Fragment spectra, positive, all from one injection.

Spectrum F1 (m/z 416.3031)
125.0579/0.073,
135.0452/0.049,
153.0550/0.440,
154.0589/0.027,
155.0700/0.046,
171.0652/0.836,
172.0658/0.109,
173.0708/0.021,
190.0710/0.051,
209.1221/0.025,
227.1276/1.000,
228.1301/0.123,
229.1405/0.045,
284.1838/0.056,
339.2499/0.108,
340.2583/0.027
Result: Tentative composition C22H42NO6+. This scan alone may not settle the call. Confidence 0.82. Retention 8.7 min.
Fragment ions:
125.0579 C7H9O2+
135.0452 C8H7O2+
153.0550 C8H9O3+
155.0700 C8H11O3+
171.0652 C8H11O4+
190.0710 C7H12NO5+
227.1276 C12H19O4+
229.1405 C12H21O4+
284.1838 C15H26NO4+
339.2499 C20H35O4+ loss of C2H7NO2

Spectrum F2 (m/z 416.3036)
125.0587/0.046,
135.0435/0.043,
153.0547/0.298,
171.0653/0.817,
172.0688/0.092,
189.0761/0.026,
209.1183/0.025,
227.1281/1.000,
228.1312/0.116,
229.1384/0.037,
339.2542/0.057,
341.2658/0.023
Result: Tentative composition C22H42NO6+. This scan alone may not settle the call. Confidence 0.85. Retention 8.7 min.
Fragment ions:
125.0587 C7H9O2+
135.0435 C8H7O2+
153.0547 C8H9O3+
171.0653 C8H11O4+
227.1281 C12H19O4+
339.2542 C20H35O4+ loss of C2H7NO2

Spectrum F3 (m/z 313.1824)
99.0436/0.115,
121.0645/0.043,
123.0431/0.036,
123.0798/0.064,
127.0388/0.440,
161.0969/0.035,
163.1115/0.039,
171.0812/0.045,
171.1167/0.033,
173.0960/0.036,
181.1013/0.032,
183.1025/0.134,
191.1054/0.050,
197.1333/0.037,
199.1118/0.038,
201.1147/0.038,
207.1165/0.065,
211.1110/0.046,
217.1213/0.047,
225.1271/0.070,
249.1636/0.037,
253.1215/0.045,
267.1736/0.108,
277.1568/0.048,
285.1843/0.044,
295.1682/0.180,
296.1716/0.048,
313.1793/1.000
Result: Tentative composition C20H25O3+. Confidence 0.80. Retention 8.8 min.
Fragment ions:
99.0436 C5H7O2+
121.0645 C8H9O+
123.0431 C7H7O2+
123.0798 C8H11O+
127.0388 C6H7O3+
161.0969 C11H13O+
163.1115 C11H15O+
171.0812 C12H11O+
171.1167 C13H15+
173.0960 C12H13O+
181.1013 C14H13+
183.1025 C10H15O3+
191.1054 C12H15O2+
197.1333 C15H17+
199.1118 C14H15O+
207.1165 C16H15+
211.1110 C15H15O+
217.1213 C14H17O2+ loss of C6H8O
225.1271 C16H17O+ loss of C4H8O2
249.1636 C19H21+ loss of CH2O2 + H2O
253.1215 C17H17O2+ loss of C3H8O
267.1736 C19H23O+ loss of CH2O2
277.1568 C20H21O+ loss of 2 H2O
285.1843 C19H25O2+ loss of CO
313.1793 C20H25O3+ (precursor)

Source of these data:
Organism or sample type: Euphorbia abdelkuri
MS platform: Maxis II q-TOF
Preparation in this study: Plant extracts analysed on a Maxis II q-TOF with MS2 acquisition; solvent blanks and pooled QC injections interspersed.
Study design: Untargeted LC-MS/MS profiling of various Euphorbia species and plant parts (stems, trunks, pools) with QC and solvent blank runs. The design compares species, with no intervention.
Data set: Various plant parts
